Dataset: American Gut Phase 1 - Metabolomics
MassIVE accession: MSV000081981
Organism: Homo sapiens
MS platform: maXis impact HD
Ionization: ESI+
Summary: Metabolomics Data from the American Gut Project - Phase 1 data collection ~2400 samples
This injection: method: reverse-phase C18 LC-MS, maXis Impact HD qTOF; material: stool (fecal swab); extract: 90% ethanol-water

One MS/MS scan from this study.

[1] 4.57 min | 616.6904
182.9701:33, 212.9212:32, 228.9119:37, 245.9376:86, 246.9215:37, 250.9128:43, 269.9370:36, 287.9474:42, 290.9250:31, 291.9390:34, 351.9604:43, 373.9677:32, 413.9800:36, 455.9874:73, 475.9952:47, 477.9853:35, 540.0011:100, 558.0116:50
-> Reads as inorganic or metal-containing ion.
